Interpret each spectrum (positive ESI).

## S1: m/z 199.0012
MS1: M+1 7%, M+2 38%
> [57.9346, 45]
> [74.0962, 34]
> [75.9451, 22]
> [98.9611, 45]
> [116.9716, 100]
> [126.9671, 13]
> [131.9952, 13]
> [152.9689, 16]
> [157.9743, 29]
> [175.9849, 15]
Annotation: Reads as inorganic or metal-containing ion. Estimated probability 0.80. It comes off at 610 s. Collision energy 35.

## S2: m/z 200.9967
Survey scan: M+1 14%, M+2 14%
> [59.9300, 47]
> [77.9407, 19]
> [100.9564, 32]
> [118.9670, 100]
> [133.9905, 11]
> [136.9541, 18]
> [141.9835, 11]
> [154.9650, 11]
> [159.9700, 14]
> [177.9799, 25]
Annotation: Reads as inorganic or metal-containing ion. Estimated probability 0.80. It comes off at 611 s. Collision energy 35.

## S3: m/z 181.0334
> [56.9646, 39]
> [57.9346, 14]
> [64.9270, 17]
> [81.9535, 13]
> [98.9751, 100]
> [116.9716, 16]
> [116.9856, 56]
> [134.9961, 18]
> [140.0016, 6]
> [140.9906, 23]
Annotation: Reads as inorganic or metal-containing ion. Estimated probability 0.80. The spectrum may be mixed. It comes off at 611 s. Collision energy 35.

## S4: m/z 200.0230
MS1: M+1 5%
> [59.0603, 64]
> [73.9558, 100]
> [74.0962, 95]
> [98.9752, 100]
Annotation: Reads as inorganic or metal-containing ion. This scan alone may not settle the call. Estimated probability 0.78. It comes off at 612 s. Collision energy 35.

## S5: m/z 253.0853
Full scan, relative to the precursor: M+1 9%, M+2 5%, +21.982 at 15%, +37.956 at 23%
> [70.0648, 60] "C4H8N+ (loss of C4H9NO5S)"
> [71.0683, 34]
> [88.0755, 100] "C4H10NO+ (loss of C4H7NO4S)"
> [89.0789, 51]
> [127.0819, 51]
> [128.0704, 33] "C6H10NO2+ (loss of C2H7NO3S)"
> [129.0737, 64] "C7H13S+ (loss of CH4N2O5)"
> [146.1368, 32]
> [152.0373, 64] "C4H10NO3S+ (loss of C4H7NO2)"
> [153.0407, 44] "C7H7NO3+•"
Annotation: Ion C8H17N2O5S+, likely [M+H]+ of C8H16N2O5S; structure open. Likely class: Carboxylic acids and derivatives. This scan alone may not settle the call. Estimated probability 0.93. It comes off at 612 s. Collision energy 35.
Structure candidates for C8H16N2O5S [M+H]+, most likely first: O=C1CN(CCO)CCN1CCS(=O)(=O)O (in silico), p=0.08 | O=C1CN(CCS(=O)(=O)O)CCN1CCO (in silico), p=0.04 | not listed, p=0.88

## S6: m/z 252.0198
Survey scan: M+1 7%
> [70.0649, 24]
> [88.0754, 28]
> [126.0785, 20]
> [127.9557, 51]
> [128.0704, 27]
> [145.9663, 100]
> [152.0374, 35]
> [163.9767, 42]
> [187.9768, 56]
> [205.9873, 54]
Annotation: Reads as iron adduct ion (FeC9H12N2O3+). Estimated probability 0.64. It comes off at 612 s. Collision energy 35.

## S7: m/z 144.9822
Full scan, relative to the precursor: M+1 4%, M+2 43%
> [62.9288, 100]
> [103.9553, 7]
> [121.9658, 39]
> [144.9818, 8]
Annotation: Reads as inorganic or metal-containing ion. Estimated probability 0.80. It comes off at 612 s. Collision energy 35.

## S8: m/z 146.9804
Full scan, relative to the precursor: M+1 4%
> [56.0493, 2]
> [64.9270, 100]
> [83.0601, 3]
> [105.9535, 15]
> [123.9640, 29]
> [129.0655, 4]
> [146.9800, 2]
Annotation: Reads as inorganic or metal-containing ion. Estimated probability 0.80. It comes off at 612 s. Collision energy 35.

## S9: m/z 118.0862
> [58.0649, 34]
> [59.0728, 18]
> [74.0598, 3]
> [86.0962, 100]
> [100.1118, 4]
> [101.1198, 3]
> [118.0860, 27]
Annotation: The ion is C5H12NO2+. The spectrum may be mixed. It comes off at 612 s. Collision energy 35.

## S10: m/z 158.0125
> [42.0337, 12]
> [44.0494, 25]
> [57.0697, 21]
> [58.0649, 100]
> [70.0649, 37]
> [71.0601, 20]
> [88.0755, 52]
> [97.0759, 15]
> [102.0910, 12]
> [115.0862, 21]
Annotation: Low-mass fragments fit 42.0337 C2H4N+. No confident formula. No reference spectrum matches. The spectrum may be mixed. It comes off at 613 s. Collision energy 35.

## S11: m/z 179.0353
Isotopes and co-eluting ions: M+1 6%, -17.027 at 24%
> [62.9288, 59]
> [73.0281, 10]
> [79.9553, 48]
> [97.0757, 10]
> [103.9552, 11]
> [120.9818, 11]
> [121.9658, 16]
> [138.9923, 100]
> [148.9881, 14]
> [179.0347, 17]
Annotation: Low-mass fragments fit 73.0281 C3H5O2+. No confident formula. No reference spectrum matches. It comes off at 613 s. Collision energy 35.

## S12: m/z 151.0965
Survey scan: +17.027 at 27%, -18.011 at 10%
> [40.9696, 2]
> [42.0337, 3]
> [43.0177, 2]
> [45.0333, 100] "C2H5O+ (loss of C4H10O3)"
> [56.0492, 2]
> [57.0526, 2]
> [61.0104, 2]
> [89.0594, 9] "C4H9O2+ (loss of C2H6O2)"
> [137.1259, 2]
> [139.8632, 2]
Annotation: [M+H]+ of C6H14O4; best candidate, uncertain: Triethylene glycol, OCCOCCOCCO. This spectrum alone may not be enough to confirm it. Estimated probability 0.51. It comes off at 613 s. Collision energy 35.
Structure candidates for C6H14O4 [M+H]+, most likely first: Triethylene glycol, OCCOCCOCCO, p=0.51 | not listed, p=0.49

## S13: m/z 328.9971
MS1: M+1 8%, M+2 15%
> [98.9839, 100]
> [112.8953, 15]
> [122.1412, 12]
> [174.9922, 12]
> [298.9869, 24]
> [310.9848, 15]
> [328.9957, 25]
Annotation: Reads as inorganic or metal-containing ion. This scan alone may not settle the call. Estimated probability 0.78. It comes off at 614 s. Collision energy 35.

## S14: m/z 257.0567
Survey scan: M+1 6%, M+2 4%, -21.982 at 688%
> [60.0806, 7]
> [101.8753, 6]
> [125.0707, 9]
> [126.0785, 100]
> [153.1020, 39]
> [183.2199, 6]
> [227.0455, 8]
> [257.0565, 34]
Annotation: Formula candidates: C8H14N2NaO4S+, score 0.40. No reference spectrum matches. It comes off at 614 s. Collision energy 35.

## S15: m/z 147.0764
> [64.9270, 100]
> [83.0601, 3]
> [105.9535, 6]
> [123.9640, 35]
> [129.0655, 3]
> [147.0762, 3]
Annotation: The ion is C5H11N2O3+. Some main peaks are unassigned, so the spectrum may be mixed. The spectrum may be mixed. It comes off at 614 s. Collision energy 35.

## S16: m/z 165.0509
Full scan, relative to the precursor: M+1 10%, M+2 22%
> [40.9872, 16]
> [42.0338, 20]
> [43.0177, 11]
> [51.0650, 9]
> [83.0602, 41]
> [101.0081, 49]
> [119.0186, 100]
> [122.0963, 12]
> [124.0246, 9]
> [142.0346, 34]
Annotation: Reads as magnesium adduct ion (MgC6H9N2O2+). Estimated probability 0.65. It comes off at 614 s. Collision energy 35.

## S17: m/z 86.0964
> [41.0385, 11] "C3H5+ (loss of C2H7N)"
> [44.0493, 10] "C2H6N+ (loss of C3H6)"
> [44.9695, 5]
> [58.0649, 34] "C3H8N+ (loss of C2H4)"
> [68.0493, 10]
> [86.0962, 100] "C5H12N+ (precursor)"
Annotation: Ion C5H12N+, likely [M+H]+ of C5H11N; structure open. Estimated probability 0.83. It comes off at 614 s. Collision energy 35.

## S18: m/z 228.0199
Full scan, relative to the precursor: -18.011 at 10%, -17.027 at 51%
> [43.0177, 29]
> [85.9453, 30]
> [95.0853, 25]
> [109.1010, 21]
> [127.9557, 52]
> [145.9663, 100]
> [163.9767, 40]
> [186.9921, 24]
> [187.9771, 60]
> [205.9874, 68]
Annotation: No confident formula. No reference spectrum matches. It comes off at 614 s. Collision energy 35.

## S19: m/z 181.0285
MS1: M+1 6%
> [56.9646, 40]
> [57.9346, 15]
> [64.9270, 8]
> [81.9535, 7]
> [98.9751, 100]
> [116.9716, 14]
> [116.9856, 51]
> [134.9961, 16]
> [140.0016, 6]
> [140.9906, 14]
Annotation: Reads as inorganic or metal-containing ion. Estimated probability 0.80. It comes off at 615 s. Collision energy 35.

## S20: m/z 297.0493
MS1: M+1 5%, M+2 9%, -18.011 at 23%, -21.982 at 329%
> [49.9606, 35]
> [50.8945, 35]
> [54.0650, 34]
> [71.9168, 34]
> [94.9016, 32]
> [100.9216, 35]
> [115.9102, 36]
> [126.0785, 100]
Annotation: Reads as inorganic or metal-containing ion. Estimated probability 0.65. It comes off at 615 s. Collision energy 35.

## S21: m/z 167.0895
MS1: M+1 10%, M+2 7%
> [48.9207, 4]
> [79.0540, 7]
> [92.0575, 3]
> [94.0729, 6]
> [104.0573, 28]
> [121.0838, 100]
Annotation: Losses from the precursor: CH2O2 to 121.0838. Low-mass fragments fit 79.0540 C6H7+. No confident formula. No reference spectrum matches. It comes off at 615 s. Collision energy 35.

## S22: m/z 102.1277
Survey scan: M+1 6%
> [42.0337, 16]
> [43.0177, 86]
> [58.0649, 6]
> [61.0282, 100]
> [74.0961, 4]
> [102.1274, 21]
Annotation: The ion is C6H16N+. Some main peaks are unassigned, so the spectrum may be mixed. It comes off at 616 s. Collision energy 35.

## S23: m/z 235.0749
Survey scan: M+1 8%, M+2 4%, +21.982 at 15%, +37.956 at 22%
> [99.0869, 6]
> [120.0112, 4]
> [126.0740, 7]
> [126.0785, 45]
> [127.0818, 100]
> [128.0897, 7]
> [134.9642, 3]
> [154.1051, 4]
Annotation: The ion is C8H15N2O4S+. This ion alone may not settle the call. Some main peaks are unassigned, so the spectrum may be mixed. It comes off at 616 s. Collision energy 35.

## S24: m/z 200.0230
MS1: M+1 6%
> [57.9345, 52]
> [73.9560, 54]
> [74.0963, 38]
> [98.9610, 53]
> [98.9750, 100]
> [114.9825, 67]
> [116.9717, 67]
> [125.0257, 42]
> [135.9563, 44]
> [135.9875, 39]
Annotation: Reads as inorganic or metal-containing ion. Estimated probability 0.80. It comes off at 617 s. Collision energy 35.

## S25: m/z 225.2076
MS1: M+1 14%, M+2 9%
> [44.0494, 10] "C2H6N+ (loss of C10H19N3)"
> [70.0649, 39] "C4H8N+ (loss of C8H17N3)"
> [88.0755, 9]
> [96.0805, 100] "C6H10N+ (loss of C6H15N3)"
> [101.0080, 11]
> [101.9496, 12]
> [113.1070, 7] "C6H13N2+ (loss of C6H12N2)"
> [119.0187, 16]
> [139.1226, 9] "C8H15N2+ (loss of C4H10N2)"
> [208.1808, 11] "C12H22N3+ (loss of NH3)"
Annotation: Ion C12H25N4+, likely [M+H]+ of C12H24N4; structure open. Estimated probability 0.88. It comes off at 617 s. Collision energy 35.
Structure candidates for C12H24N4 [M+H]+, most likely first: CC1CC2NC(C)NC3NC(C)CC(N1)C23, p=0.18 | 5,12-dimethyl-1,4,8,11-tetrazacyclotetradeca-4,11-diene, CC1=NCCNCCC(C)=NCCNCC1, p=0.08 | CC1CC2NC(C)CC3NC(C)CC(N1)N32, p=0.07 | not listed, p=0.67

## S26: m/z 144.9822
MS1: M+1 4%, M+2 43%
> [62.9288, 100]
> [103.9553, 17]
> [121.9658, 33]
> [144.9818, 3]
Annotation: Reads as inorganic or metal-containing ion. Estimated probability 0.80. It comes off at 617 s. Collision energy 35.

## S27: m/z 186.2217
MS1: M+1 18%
> [41.0385, 30] "C3H5+ (loss of C9H23N)"
> [57.0697, 71] "C4H9+ (loss of C8H19N)"
> [62.9289, 76]
> [74.0962, 31] "C4H12N+ (loss of C8H16)"
> [103.9554, 16]
> [106.0651, 7]
> [121.9659, 37]
> [130.1588, 45] "C8H20N+ (loss of C4H8)"
> [186.2213, 100] "C12H28N+ (precursor)"
Annotation: The ion is C12H28N+. Likely class: Organonitrogen compounds. Estimated probability 1.00. It comes off at 617 s. Collision energy 35.

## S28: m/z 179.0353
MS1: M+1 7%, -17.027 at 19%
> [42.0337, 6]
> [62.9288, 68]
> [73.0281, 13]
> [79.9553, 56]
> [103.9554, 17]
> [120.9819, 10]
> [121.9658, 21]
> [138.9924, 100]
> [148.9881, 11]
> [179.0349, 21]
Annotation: Low-mass fragments fit 73.0281 C3H5O2+. No confident formula. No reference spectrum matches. It comes off at 618 s. Collision energy 35.

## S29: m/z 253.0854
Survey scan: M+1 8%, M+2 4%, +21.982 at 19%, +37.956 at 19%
> [56.0492, 25] "C3H6N+ (loss of C5H11NO5S)"
> [70.0649, 44] "C4H8N+ (loss of C4H9NO5S)"
> [88.0754, 21] "C4H10NO+ (loss of C4H7NO4S)"
> [126.0785, 25]
> [127.0819, 54]
> [128.0702, 43] "C6H10NO2+ (loss of C2H7NO3S)"
> [129.0736, 100] "C7H13S+ (loss of CH4N2O5)"
> [152.0374, 46] "C4H10NO3S+ (loss of C4H7NO2)"
> [153.0409, 26] "C7H7NO3+•"
> [236.0774, 36]
Annotation: Ion C8H17N2O5S+, likely [M+H]+ of C8H16N2O5S; structure open. Likely class: Carboxylic acids and derivatives. This scan alone may not settle the call. Estimated probability 0.93. It comes off at 618 s. Collision energy 35.
Structure candidates for C8H16N2O5S [M+H]+, most likely first: O=C1CN(CCO)CCN1CCS(=O)(=O)O (in silico), p=0.08 | O=C1CN(CCS(=O)(=O)O)CCN1CCO (in silico), p=0.04 | not listed, p=0.88

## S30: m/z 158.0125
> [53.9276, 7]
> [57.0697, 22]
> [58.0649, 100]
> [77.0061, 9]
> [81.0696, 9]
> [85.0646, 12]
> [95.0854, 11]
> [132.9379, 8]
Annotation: No confident formula. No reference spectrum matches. The spectrum may be mixed. It comes off at 618 s. Collision energy 35.

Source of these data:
Organism or sample type: Homo sapiens
Mass spectrometer: Thermo Orbitrap Fusion Lumos Tribrid
Study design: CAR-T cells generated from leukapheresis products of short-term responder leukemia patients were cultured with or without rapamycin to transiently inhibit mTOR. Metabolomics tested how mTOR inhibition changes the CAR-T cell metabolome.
Treatment: rapamycin (mTOR inhibitor)
Material: CAR-T cells
Method: HILIC positive mode
Health: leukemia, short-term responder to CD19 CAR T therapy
Run details: outcome: Short term responders
Title: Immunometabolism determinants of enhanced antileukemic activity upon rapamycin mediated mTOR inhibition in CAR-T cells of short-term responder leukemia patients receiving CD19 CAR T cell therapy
